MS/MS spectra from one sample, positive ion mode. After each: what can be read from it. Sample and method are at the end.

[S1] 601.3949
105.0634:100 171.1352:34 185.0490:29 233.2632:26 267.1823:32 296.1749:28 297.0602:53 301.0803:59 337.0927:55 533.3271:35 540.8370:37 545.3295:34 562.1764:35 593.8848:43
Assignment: Likely multiply charged ion. Another ion of the same compound would help confirm this. It comes off at 636 s. Energy setting: 15.

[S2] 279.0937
109.0954:12 129.0499:12 133.0391:7 148.0337:11 153.0628:8 172.8603:19 183.0340:15 197.0905:7 201.0435:83[C12H10OP+ (loss of C6H6)] 211.8859:11 233.1899:14 251.0526:14 252.0511:7 279.0945:100[C18H16OP+ precursor]
Assignment: [M+H]+ of C18H15OP; best candidate, uncertain: Triphenylphosphine oxide, O=P(c1ccccc1)(c1ccccc1)c1ccccc1. It comes off at 640 s. Energy setting: 15.
Chance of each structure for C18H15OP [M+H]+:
  Triphenylphosphine oxide, O=P(c1ccccc1)(c1ccccc1)c1ccccc1: 0.62
  something else: 0.38

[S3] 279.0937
109.0703:7 129.0637:6 145.0150:6 147.0249:7 152.9946:11 201.0447:100[C12H10OP+ (loss of C6H6)] 202.0477:15 203.0520:18 215.0941:11 217.8695:6 233.0964:5 239.1485:6 250.8446:6 279.0953:53[C18H16OP+ precursor]
Assignment: [M+H]+ of C18H15OP; best candidate, uncertain: Triphenylphosphine oxide, O=P(c1ccccc1)(c1ccccc1)c1ccccc1. It comes off at 641 s. Energy setting: 15.
Chance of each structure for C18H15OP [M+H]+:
  Triphenylphosphine oxide, O=P(c1ccccc1)(c1ccccc1)c1ccccc1: 0.62
  something else: 0.38

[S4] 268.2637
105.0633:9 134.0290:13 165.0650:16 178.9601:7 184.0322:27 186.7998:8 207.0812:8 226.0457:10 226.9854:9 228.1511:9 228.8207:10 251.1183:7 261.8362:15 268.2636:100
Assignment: Ion formula probably C17H34NO+. A better scan would help confirm this. It comes off at 641 s. Energy setting: 15.

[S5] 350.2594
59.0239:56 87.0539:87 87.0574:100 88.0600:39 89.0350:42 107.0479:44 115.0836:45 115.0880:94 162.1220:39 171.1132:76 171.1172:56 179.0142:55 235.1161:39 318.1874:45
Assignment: No confident match or formula. It comes off at 634 s. Energy setting: 15.

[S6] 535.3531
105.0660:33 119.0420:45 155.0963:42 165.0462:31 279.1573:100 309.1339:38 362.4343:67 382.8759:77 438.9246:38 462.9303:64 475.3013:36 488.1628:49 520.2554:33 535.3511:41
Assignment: Likely multiply charged ion. Another ion of the same compound would help confirm this. It comes off at 638 s. Energy setting: 15.

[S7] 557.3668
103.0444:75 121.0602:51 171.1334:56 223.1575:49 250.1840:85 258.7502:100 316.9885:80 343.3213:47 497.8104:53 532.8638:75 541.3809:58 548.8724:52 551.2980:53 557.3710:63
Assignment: Likely multiply charged ion. Another ion of the same compound would help confirm this. It comes off at 638 s. Energy setting: 15.

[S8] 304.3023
91.0484:14 119.0806:4 125.9439:6 138.9805:4 155.9692:10 160.0492:4 165.0676:4 183.1155:4 199.0037:4 212.2347:64[C14H30N+ (loss of C7H8)] 213.2348:5 236.1161:4 288.0181:4 304.3013:100[C21H38N+ precursor]
Assignment: Likely Benzododecinium, CCCCCCCCCCCC[N+](C)(C)Cc1ccccc1 or a close isomer (C21H38N, [M]+). A better scan would help confirm this. It comes off at 640 s. Energy setting: 15.
Chance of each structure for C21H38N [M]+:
  Benzododecinium, CCCCCCCCCCCC[N+](C)(C)Cc1ccccc1: 0.87
  something else: 0.13

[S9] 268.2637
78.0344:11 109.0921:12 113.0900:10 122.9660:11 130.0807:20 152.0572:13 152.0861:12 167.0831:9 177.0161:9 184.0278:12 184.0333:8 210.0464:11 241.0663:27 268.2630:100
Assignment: Ion formula probably C17H34NO+. A better scan would help confirm this. Some main peaks are unassigned, so the spectrum may be mixed. It comes off at 642 s. Energy setting: 15.

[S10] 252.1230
94.0590:10 106.0572:8 111.0723:8 122.0534:9 150.0466:8 150.0505:22 152.0654:13 178.0463:32 179.0496:12 194.9563:19 196.0578:100[C9H10NO4+ (loss of C4H8)] 197.0636:13 211.9869:8 224.0897:13[C11H14NO4+ (loss of C2H4)]
Assignment: Ion formula probably C13H18NO4+. A better scan would help confirm this. It comes off at 634 s. Energy setting: 15.
Chance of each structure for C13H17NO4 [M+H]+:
  CCOC(=O)c1cc(C(=O)OCC)c(C)nc1C: 0.27
  2-(4-butoxycarbonylanilino)acetic acid, CCCCOC(=O)c1ccc(NCC(=O)O)cc1: 0.10
  something else: 0.63

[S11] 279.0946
70.9508:9 88.9535:8 94.9966:13 144.0751:8 149.0635:9 152.1421:8 153.0621:9 172.8562:9 173.0489:12 200.1123:9 201.0436:100[C12H10OP+ (loss of C6H6)] 202.0456:22 219.0559:10 279.0932:72[C18H16OP+ precursor]
Assignment: [M+H]+ of C18H15OP; best candidate, uncertain: Triphenylphosphine oxide, O=P(c1ccccc1)(c1ccccc1)c1ccccc1. Class: Benzene and substituted derivatives. It comes off at 634 s. Energy setting: 15.
Chance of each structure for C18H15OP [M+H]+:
  Triphenylphosphine oxide, O=P(c1ccccc1)(c1ccccc1)c1ccccc1: 0.62
  something else: 0.38

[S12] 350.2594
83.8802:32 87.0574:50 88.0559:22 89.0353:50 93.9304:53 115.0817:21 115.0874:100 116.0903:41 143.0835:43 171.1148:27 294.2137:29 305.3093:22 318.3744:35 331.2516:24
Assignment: Unknown. It comes off at 632 s. Energy setting: 15.

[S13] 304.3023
58.0575:5 91.0488:42 117.0624:7 119.0806:4 128.0557:7 168.0556:7 182.0228:4 201.0502:4 212.2347:75[C14H30N+ (loss of C7H8)] 213.2370:8 225.1610:9 251.0137:5 252.1380:5 304.3010:100[C21H38N+ precursor]
Assignment: Likely Benzododecinium, CCCCCCCCCCCC[N+](C)(C)Cc1ccccc1 or a close isomer (C21H38N, [M]+). A better scan would help confirm this. It comes off at 640 s. Energy setting: 15.
Chance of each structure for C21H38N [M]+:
  Benzododecinium, CCCCCCCCCCCC[N+](C)(C)Cc1ccccc1: 0.85
  something else: 0.15

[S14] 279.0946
89.0151:6[C3H6OP+] 105.0464:11 118.9929:6 139.0699:7 165.0667:9 172.8587:7 200.8526:6 200.8569:6 201.0437:100[C12H10OP+ (loss of C6H6)] 202.0452:15 213.0347:8 227.1079:7 252.1164:7 279.0937:47[C18H16OP+ precursor]
Assignment: [M+H]+ of C18H15OP; best candidate, uncertain: Triphenylphosphine oxide, O=P(c1ccccc1)(c1ccccc1)c1ccccc1. Class: Benzene and substituted derivatives. It comes off at 635 s. Energy setting: 15.
Chance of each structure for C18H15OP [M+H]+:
  Triphenylphosphine oxide, O=P(c1ccccc1)(c1ccccc1)c1ccccc1: 0.59
  something else: 0.41

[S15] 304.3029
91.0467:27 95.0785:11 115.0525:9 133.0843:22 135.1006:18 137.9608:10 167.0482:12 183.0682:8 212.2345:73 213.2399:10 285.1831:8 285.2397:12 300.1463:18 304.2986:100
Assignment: No annotation. It comes off at 642 s. Energy setting: 15.

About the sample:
MS platform: Waters SYNAPT G2-S
